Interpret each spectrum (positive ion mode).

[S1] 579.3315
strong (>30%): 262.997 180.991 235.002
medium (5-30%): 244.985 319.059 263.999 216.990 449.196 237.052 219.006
C28H52O10P+; most likely C28H51O10P as [M+H]+. No structure assigned. This scan alone may not settle the call. Confidence 0.78. Retention time: 494 s.
Assigned peaks: 180.991 = C4H6O6P+; 216.990 = C7H6O6P+; 244.985 = C8H6O7P+; 449.196 = C20H34O9P+
Ranked candidates for C28H51O10P [M+H]+: CCCCOC(=O)CC(C(=O)OCCCC)P(=O)(OCCCC)C(CC(=O)OCCCC)C(=O)OCCCC (in silico), p=0.13; none of these, p=0.87

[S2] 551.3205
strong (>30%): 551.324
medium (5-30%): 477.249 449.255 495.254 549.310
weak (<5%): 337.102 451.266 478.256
Tentative composition C28H48NaO9+. This ion alone may not settle the call. Confidence 0.65. Retention time: 505 s.
Assigned peaks: 477.249 = C24H38NaO8+ (loss of C4H10O); 495.254 = C24H40NaO9+ (loss of C4H8); 551.324 = precursor

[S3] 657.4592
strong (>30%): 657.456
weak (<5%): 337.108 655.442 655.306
Tentative composition C34H66NaO10+. This scan alone may not settle the call. Retention time: 510 s.

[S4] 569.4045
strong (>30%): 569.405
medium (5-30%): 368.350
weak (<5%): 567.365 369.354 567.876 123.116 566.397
The ion is C30H58NaO8+. This ion alone may not settle the call. Retention time: 512 s.

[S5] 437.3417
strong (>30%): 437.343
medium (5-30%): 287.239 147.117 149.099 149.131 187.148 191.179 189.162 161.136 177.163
Tentative composition C30H45O2+. Confidence 0.85. Retention time: 535 s.
Assigned peaks: 147.117 = C11H15+; 149.131 = C11H17+; 177.163 = C13H21+; 187.148 = C14H19+; 191.179 = C14H23+; 287.239 = C20H31O+; 437.343 = precursor

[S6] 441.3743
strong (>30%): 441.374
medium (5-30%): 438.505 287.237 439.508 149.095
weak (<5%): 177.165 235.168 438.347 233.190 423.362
The ion is C30H49O2+. Confidence 1.00. Retention time: 536 s.
Assigned peaks: 149.095 = C10H13O+; 177.165 = C13H21+; 233.190 = C16H25O+; 235.168 = C15H23O2+; 287.237 = C20H31O+; 423.362 = C30H47O+ (loss of H2O); 441.374 = precursor

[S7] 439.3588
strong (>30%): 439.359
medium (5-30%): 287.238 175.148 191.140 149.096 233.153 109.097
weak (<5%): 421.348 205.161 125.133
Tentative composition C30H47O2+. Confidence 0.86. Retention time: 545 s.
Assigned peaks: 125.133 = C9H17+; 149.096 = C10H13O+; 175.148 = C13H19+; 205.161 = C14H21O+; 233.153 = C15H21O2+; 287.238 = C20H31O+; 421.348 = C30H45O+ (loss of H2O); 439.359 = precursor
Ranked candidates: Olean-12-ene-3,11-dione, CC1(C)CCC2(C)CCC3(C)C(=CC(=O)C4C5(C)CCC(=O)C(C)(C)C5CCC43C)C2C1 as [M+H]+, p=0.11; CC(C)C1CCC2(C)CCC3(C)C(=CCC4C5(C)CCC(=O)C(C)(C=O)C5CCC43C)C12 as [M+H]+, p=0.10; Soyasapogenol E, CC1(C)CC(=O)C2(C)CCC3(C)C(=CCC4C5(C)CCC(O)C(C)(CO)C5CCC43C)C2C1 as [M+H-H2O]+, p=0.06; CC1CCC2(C)CCC3(C)C(=CC(=O)C4C5(C)CCC(=O)C(C)(C)C5CCC43C)C2C1C as [M+H]+, p=0.04; none of these, p=0.69

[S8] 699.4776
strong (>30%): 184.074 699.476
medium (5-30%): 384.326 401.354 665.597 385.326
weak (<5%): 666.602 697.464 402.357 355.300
A weak lead: PC 30:4, C38H68NO8P, [M+H]+. What was isolated is the M+1 isotope of that ion. Confidence 0.59. Retention time: 548 s.

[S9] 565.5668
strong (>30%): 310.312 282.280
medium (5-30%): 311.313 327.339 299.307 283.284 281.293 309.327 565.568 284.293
[M+H]+ of C36H72N2O2; probably N-[2-(hexadecanoylamino)ethyl]octadecanamide, CCCCCCCCCCCCCCCCCC(=O)NCCNC(=O)CCCCCCCCCCCCCCC or a near isomer. Confidence 0.73. Retention time: 560 s.
Assigned peaks: 281.293 = C18H37N2+; 282.280 = C18H36NO+; 284.293 = C18H38NO+; 299.307 = C18H39N2O+; 309.327 = C20H41N2+; 310.312 = C20H40NO+; 327.339 = C20H43N2O+; 565.568 = precursor
Ranked candidates for C36H72N2O2 [M+H]+: N-[2-(hexadecanoylamino)ethyl]octadecanamide, CCCCCCCCCCCCCCCCCC(=O)NCCNC(=O)CCCCCCCCCCCCCCC, p=0.73; none of these, p=0.27

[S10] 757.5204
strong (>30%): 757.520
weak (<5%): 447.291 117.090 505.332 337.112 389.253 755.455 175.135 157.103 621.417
Tentative composition C42H75N2NaO6P+. This ion alone may not settle the call. Confidence 0.82. Retention time: 562 s.
Assigned peaks: 117.090 = C6H13O2+; 157.103 = C12H13+; 757.520 = precursor

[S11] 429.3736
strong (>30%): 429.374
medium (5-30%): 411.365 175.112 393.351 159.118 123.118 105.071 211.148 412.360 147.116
C29H49O2+; most likely C29H48O2 as [M+H]+. No structure assigned. Confidence 0.85. Retention time: 564 s.
Assigned peaks: 105.071 = C8H9+; 123.118 = C9H15+; 147.116 = C11H15+; 159.118 = C12H15+; 175.112 = C12H15O+; 211.148 = C16H19+; 393.351 = C29H45+ (loss of 2 H2O); 411.365 = C29H47O+ (loss of H2O); 429.374 = precursor
Ranked candidates for C29H48O2 [M+H]+: CCC(CCC(C)C1CCC2C3C(=O)C=C4CC(O)CCC4(C)C3CCC12C)C(C)C, p=0.23; 6alpha-hydroxystigmast-4-en-3-one, CCC(CCC(C)C1CCC2C3CC(O)C4=CC(=O)CCC4(C)C3CCC12C)C(C)C, p=0.10; CCC(CCC(C)C1CCC2C3C(C=O)=C4CC(O)CCC4(C)C3CCC12C)C(C)C, p=0.05; none of these, p=0.62

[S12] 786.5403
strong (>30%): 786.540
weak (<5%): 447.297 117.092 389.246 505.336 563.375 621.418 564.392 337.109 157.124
Tentative composition C44H78NNaO7P+. This ion alone may not settle the call. Retention time: 577 s.

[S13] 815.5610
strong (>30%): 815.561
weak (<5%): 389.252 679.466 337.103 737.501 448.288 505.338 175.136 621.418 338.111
Tentative composition C46H81NaO8P+. This ion alone may not settle the call. Confidence 0.71. Retention time: 586 s.
Assigned peaks: 505.338 = C28H51NaO4P+; 815.561 = precursor

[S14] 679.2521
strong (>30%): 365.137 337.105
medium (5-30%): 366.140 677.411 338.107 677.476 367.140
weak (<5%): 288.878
Candidate ion formulas, none certain: C40H39O10+ (76% of fragment height); C38H40NaO10+ (76% of fragment height). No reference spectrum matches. Retention time: 595 s.

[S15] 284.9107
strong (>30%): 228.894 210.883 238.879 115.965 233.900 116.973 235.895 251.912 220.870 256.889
Likely inorganic or metal-containing ion. Confidence 0.80. Retention time: 626 s.

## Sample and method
Source: Homo sapiens
MS platform: maXis
Preparation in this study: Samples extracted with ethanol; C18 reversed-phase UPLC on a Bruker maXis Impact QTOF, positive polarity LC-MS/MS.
Clinical group: healthy late preterm infant
Method: C18 RP-UPLC maXis Impact positive mode
Material: skin swab
